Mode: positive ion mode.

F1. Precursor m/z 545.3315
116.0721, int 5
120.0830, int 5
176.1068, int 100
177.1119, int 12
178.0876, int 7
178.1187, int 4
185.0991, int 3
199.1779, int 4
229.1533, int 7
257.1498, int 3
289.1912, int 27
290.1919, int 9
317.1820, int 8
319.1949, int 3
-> C29H45N4O6+; most likely C29H44N4O6 as [M+H]+. No structure assigned. Retention 254 s.
Assigned peaks: 317.1820 C13H25N4O5+; 289.1912 C17H25N2O2+; 229.1533 C11H21N2O3+; 178.0876 C10H12NO2+; 176.1068 C11H14NO+; 116.0721 C5H10NO2+

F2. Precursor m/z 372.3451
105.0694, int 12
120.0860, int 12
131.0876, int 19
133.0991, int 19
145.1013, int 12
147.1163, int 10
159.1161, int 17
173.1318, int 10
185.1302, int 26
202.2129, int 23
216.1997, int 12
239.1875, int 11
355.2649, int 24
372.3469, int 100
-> Ion formula C22H46NO3+; adduct and structure open. This scan alone may not settle the call. Retention 285 s.

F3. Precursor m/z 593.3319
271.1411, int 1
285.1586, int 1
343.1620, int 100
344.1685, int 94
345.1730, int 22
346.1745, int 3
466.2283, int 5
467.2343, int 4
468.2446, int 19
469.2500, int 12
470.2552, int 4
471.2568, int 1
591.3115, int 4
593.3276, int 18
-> C33H45N4O6+; most likely C33H44N4O6 as [M+H]+. No structure assigned. Likely class: Tetrapyrroles and derivatives. Retention 262 s.
Candidates for C33H44N4O6 [M+H]+, with the chance of each: CCC1=C(C)C(Cc2[nH]c(C=C3N=C(CC4NC(=O)C(C)C4CC)C(C)=C3CCC(=O)O)c(CCC(=O)O)c2C)NC1=O (in silico): 0.16; something else: 0.84
Assigned peaks: 593.3276 C33H45N4O6+ precursor; 469.2500 C30H33N2O3+ (C3H12N2O3 lost); 468.2446 C30H32N2O3+•; 467.2343 C30H31N2O3+ (C3H14N2O3 lost); 344.1685 C14H24N4O6+•; 343.1620 C14H23N4O6+

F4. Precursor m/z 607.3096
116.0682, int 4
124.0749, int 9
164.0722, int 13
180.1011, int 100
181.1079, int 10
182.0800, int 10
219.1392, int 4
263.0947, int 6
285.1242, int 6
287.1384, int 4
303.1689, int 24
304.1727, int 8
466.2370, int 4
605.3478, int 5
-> C33H43N4O7+; most likely C33H42N4O7 as [M+H]+. No structure assigned. Likely class: Tetrapyrroles and derivatives. Retention 281 s.
Assigned peaks: 287.1384 C16H19N2O3+; 285.1242 C16H17N2O3+

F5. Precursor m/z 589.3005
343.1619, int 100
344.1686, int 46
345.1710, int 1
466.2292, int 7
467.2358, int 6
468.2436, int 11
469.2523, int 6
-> [M+H]+ of C33H40N4O6; best candidate, uncertain: C=CC1=C(C)C(CC2=NC(=Cc3[nH]c(CC4NC(=O)C(C)=C4CC)c(C)c3CCC(=O)O)C(CCC(=O)O)=C2C)NC1=O. Likely class: Tetrapyrroles and derivatives. Retention 263 s.
Candidates for C33H40N4O6 [M+H]+, with the chance of each: C=CC1=C(C)C(CC2=NC(=Cc3[nH]c(CC4NC(=O)C(C)=C4CC)c(C)c3CCC(=O)O)C(CCC(=O)O)=C2C)NC1=O: 0.55; something else: 0.45
Assigned peaks: 469.2523 C30H33N2O3+ (C3H8N2O3 lost); 468.2436 C30H32N2O3+•; 467.2358 C30H31N2O3+ (C3H10N2O3 lost); 344.1686 C14H24N4O6+•; 343.1619 C14H23N4O6+

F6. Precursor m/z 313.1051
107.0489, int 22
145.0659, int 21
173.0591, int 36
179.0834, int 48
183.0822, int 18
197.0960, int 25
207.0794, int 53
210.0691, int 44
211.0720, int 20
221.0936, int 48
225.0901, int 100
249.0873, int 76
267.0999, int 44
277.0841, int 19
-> C18H17O5+; most likely C18H16O5 as [M+H]+. No structure assigned. Retention 244 s.

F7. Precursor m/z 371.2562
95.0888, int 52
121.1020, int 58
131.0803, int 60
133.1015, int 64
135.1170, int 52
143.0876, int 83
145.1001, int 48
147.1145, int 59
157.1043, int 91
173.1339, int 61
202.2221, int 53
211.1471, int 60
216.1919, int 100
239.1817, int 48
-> Best ion formula, uncertain: C24H35O3+. Much of the strong signal is not assigned to this ion. Retention 284 s.

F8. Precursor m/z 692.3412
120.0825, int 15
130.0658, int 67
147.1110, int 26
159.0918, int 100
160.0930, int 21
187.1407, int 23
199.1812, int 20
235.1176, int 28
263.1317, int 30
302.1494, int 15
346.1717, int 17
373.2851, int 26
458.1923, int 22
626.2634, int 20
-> Fragments with one fitting formula: 159.0918 C10H11N2+, 130.0658 C9H8N+. No formula scored well. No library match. Retention 250 s.

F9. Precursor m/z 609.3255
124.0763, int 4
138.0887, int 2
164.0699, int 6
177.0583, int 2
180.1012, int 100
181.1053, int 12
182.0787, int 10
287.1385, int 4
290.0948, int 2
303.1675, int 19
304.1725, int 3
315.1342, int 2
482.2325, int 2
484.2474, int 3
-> C33H45N4O7+; most likely C33H44N4O7 as [M+H]+. No structure assigned. Likely class: Tetrapyrroles and derivatives. Retention 285 s.
Candidates for C33H44N4O7 [M+H]+, with the chance of each: CCC1=C(C)C(Cc2[nH]c(Cc3[nH]c(CC4NC(=O)C(C)=C4CCO)c(C)c3CCC(=O)O)c(CCC(=O)O)c2C)NC1=O: 0.30; CC=C1C(=O)NC(Cc2[nH]c(Cc3[nH]c(=CC4NC(=O)C(C)C4CC)c(=CO)c3CCC(=O)O)c(CCC(=O)O)c2C)C1C: 0.04; CCC1C(=O)NC(Cc2[nH]c(Cc3[nH]c(C=C4NC(=O)C(C)C4CC)c(C)c3CCC(=O)O)c(CCC(=O)O)c2C)C1=CO: 0.04; something else: 0.62
Assigned peaks: 303.1675 C12H23N4O5+; 180.1012 C10H14NO2+; 164.0699 C9H10NO2+

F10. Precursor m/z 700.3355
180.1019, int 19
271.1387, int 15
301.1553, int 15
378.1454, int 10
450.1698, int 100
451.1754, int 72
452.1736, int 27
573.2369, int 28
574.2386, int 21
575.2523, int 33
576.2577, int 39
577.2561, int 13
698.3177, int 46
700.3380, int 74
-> Best ion formula, uncertain: C32H55NNaO12S+. This ion alone may not settle the call. Retention 255 s.
Assigned peaks: 700.3380 C32H55NNaO12S+ precursor; 574.2386 C25H43NaO11S+•; 451.1754 C21H32NaO7S+; 180.1019 C10H14NO2+

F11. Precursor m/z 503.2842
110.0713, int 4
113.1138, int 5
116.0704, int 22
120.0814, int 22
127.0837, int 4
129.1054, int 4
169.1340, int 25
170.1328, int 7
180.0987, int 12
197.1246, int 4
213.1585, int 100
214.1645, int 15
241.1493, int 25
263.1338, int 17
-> C26H39N4O6+; most likely C26H38N4O6 as [M+H]+. No structure assigned. Retention 248 s.
Assigned peaks: 263.1338 C9H19N4O5+; 241.1493 C7H21N4O5+; 213.1585 C11H21N2O2+; 197.1246 C5H17N4O4+; 180.0987 C5H14N3O4+; 169.1340 C9H17N2O+; 120.0814 C8H10N+; 116.0704 C5H10NO2+; 110.0713 C5H8N3+

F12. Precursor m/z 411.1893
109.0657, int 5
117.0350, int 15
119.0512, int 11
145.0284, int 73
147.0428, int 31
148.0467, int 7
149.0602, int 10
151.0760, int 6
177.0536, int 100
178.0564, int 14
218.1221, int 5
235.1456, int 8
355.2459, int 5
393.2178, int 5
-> C23H27N2O5+; most likely C23H26N2O5 as [M+H]+. No structure assigned. This scan alone may not settle the call. Retention 258 s.
Candidates for C23H26N2O5 [M+H]+, with the chance of each: COc1cc(C=CC(=O)NCCCCNC(=O)C=Cc2ccc(O)cc2)ccc1O: 0.12; Coumaroyl feruloylputrescine, COc1cc(C=CC(=O)N(CCCCN)C(=O)C=Cc2ccc(O)cc2)ccc1O: 0.04; COc1cc(C=CC(=O)OCC(=O)Nc2ccc(N3CCCCC3)cc2)ccc1O: 0.03; something else: 0.81
Assigned peaks: 235.1456 C13H19N2O2+ (C10H8O3 lost); 177.0536 C10H9O3+; 151.0760 C9H11O2+; 149.0602 C9H9O2+; 145.0284 C9H5O2+; 109.0657 C7H9O+

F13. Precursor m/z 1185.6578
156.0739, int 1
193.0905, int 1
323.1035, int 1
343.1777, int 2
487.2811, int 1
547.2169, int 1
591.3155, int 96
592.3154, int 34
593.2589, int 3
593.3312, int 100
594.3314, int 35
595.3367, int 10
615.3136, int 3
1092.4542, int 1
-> Ion formula C66H89N8O12+; adduct and structure open. This ion alone may not settle the call. Much of the strong signal is not assigned to this ion. Retention 264 s.

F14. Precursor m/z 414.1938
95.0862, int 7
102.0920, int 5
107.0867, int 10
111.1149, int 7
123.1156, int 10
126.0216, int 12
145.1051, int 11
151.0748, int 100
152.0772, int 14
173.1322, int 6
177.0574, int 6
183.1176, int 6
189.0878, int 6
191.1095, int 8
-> Fragments with one fitting formula: 107.0867 C8H11+, 95.0862 C7H11+. No formula scored well. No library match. Retention 274 s.

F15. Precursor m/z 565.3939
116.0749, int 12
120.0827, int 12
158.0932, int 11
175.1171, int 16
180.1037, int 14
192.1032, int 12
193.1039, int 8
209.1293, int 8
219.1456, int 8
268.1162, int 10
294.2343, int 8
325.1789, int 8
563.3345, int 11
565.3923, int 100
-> C30H53N4O6+; most likely C30H52N4O6 as [M+H]+. No structure assigned. This scan alone may not settle the call. Retention 256 s.
Assigned peaks: 565.3923 C30H53N4O6+ precursor; 325.1789 C16H25N2O5+; 294.2343 C22H30+•; 268.1162 C11H16N4O4+•; 219.1456 C8H19N4O3+; 209.1293 C11H17N2O2+; 192.1032 C11H14NO2+; 158.0932 C6H12N3O2+

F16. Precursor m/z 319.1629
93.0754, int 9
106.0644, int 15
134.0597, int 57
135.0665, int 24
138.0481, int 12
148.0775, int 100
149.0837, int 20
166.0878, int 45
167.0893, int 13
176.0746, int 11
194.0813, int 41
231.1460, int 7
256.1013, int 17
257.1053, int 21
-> C17H23N2O4+; most likely C17H22N2O4 as [M+H]+. No structure assigned. Retention 245 s.
Assigned peaks: 257.1053 C15H15NO3+•; 194.0813 C10H12NO3+ (C7H11NO lost); 166.0878 C9H12NO2+ (C8H11NO2 lost); 135.0665 C5H11O4+ (C12H12N2 lost); 134.0597 C8H8NO+ (C9H15NO3 lost); 106.0644 C7H8N+

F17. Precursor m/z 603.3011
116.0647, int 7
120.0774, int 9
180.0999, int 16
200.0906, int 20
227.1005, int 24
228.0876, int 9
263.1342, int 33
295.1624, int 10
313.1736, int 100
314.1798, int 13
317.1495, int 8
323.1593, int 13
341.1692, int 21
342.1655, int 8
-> C30H43N4O9+; most likely C30H42N4O9 as [M+H]+. No structure assigned. This scan alone may not settle the call. Retention 274 s.
Assigned peaks: 342.1655 C15H24N3O6+; 323.1593 C16H23N2O5+; 317.1495 C17H21N2O4+; 295.1624 C10H23N4O6+; 263.1342 C9H19N4O5+; 228.0876 C10H14NO5+; 120.0774 C3H10N3O2+

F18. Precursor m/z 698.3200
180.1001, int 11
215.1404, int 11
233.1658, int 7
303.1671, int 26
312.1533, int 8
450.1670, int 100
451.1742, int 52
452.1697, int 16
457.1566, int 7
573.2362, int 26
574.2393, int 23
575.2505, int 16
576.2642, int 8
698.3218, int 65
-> Best ion formula, uncertain: C35H48N5O8S+. Retention 257 s.
Candidates for C35H47N5O8S [M+H]+, with the chance of each: C=CC1=C(C)C(Cc2[nH]c(Cc3[nH]c(CC4NC(=O)C(CC)=C4C)c(C)c3CCC(=O)O)c(CCC(=O)NCCS(=O)(=O)O)c2C)NC1=O (in silico): 0.15; something else: 0.85
Assigned peaks: 698.3218 C35H48N5O8S+ precursor; 574.2393 C32H36N3O5S+ (C3H12N2O3 lost); 573.2362 C28H37N4O7S+ (C7H11NO lost); 457.1566 C22H25N4O5S+; 451.1742 C26H27O7+; 303.1671 C12H23N4O5+; 233.1658 C14H21N2O+; 215.1404 C10H19N2O3+

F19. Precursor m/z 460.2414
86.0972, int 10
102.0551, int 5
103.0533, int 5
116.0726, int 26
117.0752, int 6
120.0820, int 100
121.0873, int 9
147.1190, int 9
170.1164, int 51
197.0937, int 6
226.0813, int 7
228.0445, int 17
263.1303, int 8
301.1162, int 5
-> Fragments with one fitting formula: 120.0820 C8H10N+, 102.0551 C4H8NO2+, 86.0972 C5H12N+. No formula scored well. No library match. Retention 269 s.

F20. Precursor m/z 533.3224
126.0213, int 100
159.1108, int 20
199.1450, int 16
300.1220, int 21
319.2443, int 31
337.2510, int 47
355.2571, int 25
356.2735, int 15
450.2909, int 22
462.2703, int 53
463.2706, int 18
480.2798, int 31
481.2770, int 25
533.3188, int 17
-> Tentatively taurohyocholic acid, CC(CCC(=O)NCCS(=O)(=O)O)C1CCC2C3C(O)C(O)C4CC(O)CCC4(C)C3CCC12C or a related isomer (C26H45NO7S, [M+NH4]+). Likely class: Steroids and steroid derivatives. Retention 261 s.
Candidates for C26H45NO7S [M+NH4]+, with the chance of each: taurohyocholic acid, CC(CCC(=O)NCCS(=O)(=O)O)C1CCC2C3C(O)C(O)C4CC(O)CCC4(C)C3CCC12C: 0.25; CC(CCC(=O)NCCS(=O)(=O)O)C1CCC2C3(O)CCC4CC(O)CCC4(C)C3CC(O)C12C: 0.11; CC(CCC(=O)NCCS(=O)(=O)O)C1CCC2C3C(O)CC4CC(O)CCC4(C)C3(O)CCC12C: 0.05; Taurocholic acid, CC(CCC(=O)NCCS(=O)(=O)O)C1CCC2C3C(O)CC4CC(O)CCC4(C)C3CC(O)C12C: 0.05; something else: 0.54
Assigned peaks: 481.2770 C25H41N2O5S+ (CH8O2 lost); 480.2798 C26H42NO5S+ (2 H2O + NH3 lost); 463.2706 C23H43O7S+ (C3H6N2 lost); 462.2703 C26H40NO4S+ (H9NO3 lost); 450.2909 C22H44NO6S+ (C4H5NO lost); 355.2571 C19H35N2O4+ (C7H14O3S lost); 199.1450 C10H19N2O2+

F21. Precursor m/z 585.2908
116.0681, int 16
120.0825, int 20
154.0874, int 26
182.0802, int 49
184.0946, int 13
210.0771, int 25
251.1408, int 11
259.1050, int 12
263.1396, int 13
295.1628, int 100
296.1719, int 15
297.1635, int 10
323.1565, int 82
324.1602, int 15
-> C30H41N4O8+; most likely C30H40N4O8 as [M+H]+. No structure assigned. Retention 278 s.
Assigned peaks: 323.1565 C11H23N4O7+; 297.1635 C23H21+; 296.1719 C12H26NO7+; 295.1628 C10H23N4O6+; 263.1396 C14H19N2O3+; 259.1050 C9H15N4O5+; 251.1408 C13H19N2O3+; 210.0771 C10H12NO4+; 184.0946 C7H12N4O2+•; 154.0874 C8H12NO2+

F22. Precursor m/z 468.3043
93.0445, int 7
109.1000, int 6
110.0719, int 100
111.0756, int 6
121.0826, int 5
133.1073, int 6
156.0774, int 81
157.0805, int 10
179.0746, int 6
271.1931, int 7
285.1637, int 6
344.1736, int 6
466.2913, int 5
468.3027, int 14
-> C24H42N3O6+; most likely C24H41N3O6 as [M+H]+. No structure assigned. Likely class: Carboxylic acids and derivatives. Retention 247 s.
Assigned peaks: 468.3027 C24H42N3O6+ precursor; 156.0774 C6H10N3O2+; 110.0719 C5H8N3+; 93.0445 C5H5N2+

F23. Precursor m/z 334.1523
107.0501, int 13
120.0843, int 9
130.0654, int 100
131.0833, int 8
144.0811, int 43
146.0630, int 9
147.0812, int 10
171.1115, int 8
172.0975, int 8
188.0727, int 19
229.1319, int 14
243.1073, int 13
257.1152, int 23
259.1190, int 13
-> Tentatively O=C(O)C(Cc1c[nH]c2ccccc12)NCc1c[nH]c2ccccc12 or a related isomer (C20H19N3O2, [M+H]+). Retention 249 s.
Assigned peaks: 257.1152 C14H15N3O2+•; 147.0812 C10H11O+ (C10H9N3O lost); 144.0811 C10H10N+ (C10H10N2O2 lost); 130.0654 C9H8N+; 107.0501 C7H7O+

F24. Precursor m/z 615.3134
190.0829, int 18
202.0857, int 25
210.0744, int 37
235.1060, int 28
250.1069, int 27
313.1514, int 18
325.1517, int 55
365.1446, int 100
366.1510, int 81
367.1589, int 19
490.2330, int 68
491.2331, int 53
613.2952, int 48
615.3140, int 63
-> [M+Na]+ of C33H44N4O6; best candidate, uncertain: Urobilinogen, CCC1=C(C)C(Cc2[nH]c(Cc3[nH]c(CC4NC(=O)C(C)=C4CC)c(C)c3CCC(=O)O)c(CCC(=O)O)c2C)NC1=O. Likely class: Tetrapyrroles and derivatives. Retention 264 s.
Candidates for C33H44N4O6 [M+Na]+, with the chance of each: Urobilinogen, CCC1=C(C)C(Cc2[nH]c(Cc3[nH]c(CC4NC(=O)C(C)=C4CC)c(C)c3CCC(=O)O)c(CCC(=O)O)c2C)NC1=O: 0.56; CCC1=C(C)C(Cc2[nH]c(Cc3[nH]c(CC4NC(=O)C(CC)=C4C)c(C)c3CCC(=O)O)c(CCC(=O)O)c2C)NC1=O: 0.05; something else: 0.39
Assigned peaks: 615.3140 C33H44N4NaO6+ precursor; 366.1510 C14H23N4NaO6+•; 235.1060 C10H16N2NaO3+; 210.0744 C8H13NNaO4+

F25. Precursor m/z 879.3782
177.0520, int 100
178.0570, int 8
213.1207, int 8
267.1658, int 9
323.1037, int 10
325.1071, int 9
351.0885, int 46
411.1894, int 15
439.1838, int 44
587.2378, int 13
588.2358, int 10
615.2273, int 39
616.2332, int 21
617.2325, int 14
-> Best ion formula, uncertain: C48H55N4O12+. This scan alone may not settle the call. Retention 280 s.
Assigned peaks: 267.1658 C9H23N4O5+; 213.1207 C5H17N4O5+; 177.0520 C5H9N2O5+

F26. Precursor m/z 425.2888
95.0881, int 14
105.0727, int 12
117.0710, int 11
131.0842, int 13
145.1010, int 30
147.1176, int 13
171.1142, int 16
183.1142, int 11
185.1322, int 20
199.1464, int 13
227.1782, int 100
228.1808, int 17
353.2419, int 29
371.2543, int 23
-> Best ion formula, uncertain: C24H41O6+. Likely class: Steroids and steroid derivatives. Retention 279 s.
Assigned peaks: 227.1782 C17H23+ (C7H18O6 lost); 185.1322 C14H17+; 147.1176 C11H15+; 145.1010 C11H13+; 117.0710 C9H9+

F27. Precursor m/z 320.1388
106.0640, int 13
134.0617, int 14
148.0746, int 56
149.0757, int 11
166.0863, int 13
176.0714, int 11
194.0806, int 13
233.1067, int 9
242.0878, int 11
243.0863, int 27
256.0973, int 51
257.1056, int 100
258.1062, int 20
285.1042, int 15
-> Best ion formula, uncertain: C16H19FN3O3+. This scan alone may not settle the call. Retention 246 s.
Assigned peaks: 285.1042 C16H14FN2O2+ (H2O + NH3 lost); 257.1056 C15H15NO3+•; 256.0973 C15H14NO3+ (CH5FN2 lost); 233.1067 C16H13N2+ (H6FNO3 lost); 194.0806 C10H12NO3+ (C6H7FN2 lost); 166.0863 C9H12NO2+ (C7H7FN2O lost); 134.0617 C5H9FNO2+ (C11H10N2O lost); 106.0640 C7H8N+

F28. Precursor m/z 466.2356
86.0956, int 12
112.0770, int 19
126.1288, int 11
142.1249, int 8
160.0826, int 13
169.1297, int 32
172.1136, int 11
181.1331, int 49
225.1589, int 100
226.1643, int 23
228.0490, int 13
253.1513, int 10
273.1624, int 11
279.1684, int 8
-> C23H36N3O5S+; most likely C23H35N3O5S as [M+H]+. No structure assigned. Retention 286 s.
Assigned peaks: 228.0490 C13H10NOS+; 225.1589 C12H21N2O2+; 181.1331 C10H17N2O+; 172.1136 C12H14N+; 126.1288 C8H16N+; 112.0770 C6H10NO+; 86.0956 C5H12N+

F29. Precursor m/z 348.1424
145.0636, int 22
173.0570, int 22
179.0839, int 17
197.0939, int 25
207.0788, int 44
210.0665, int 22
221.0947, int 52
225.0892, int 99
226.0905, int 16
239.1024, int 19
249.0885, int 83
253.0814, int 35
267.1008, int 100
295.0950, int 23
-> Ion formula C18H22NO6+; adduct and structure open. This scan alone may not settle the call. Retention 244 s.

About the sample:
Organism: Mus musculus
Mass spectrometer: maXis 4G
Study design: Mice were gavaged with vehicle or bile acids (glycocholic, taurocholic, a mix of novel phenylalanocholic, leucocholic and tyrosocholic acids, and PLT). Feces, blood and gut and liver tissues were sampled to follow bile acid metabolism and distribution.
Run details: extract: methanol-water (7:3); material: feces; treatment: glycocholic acid gavage
Title: Bile acids gavage experiment
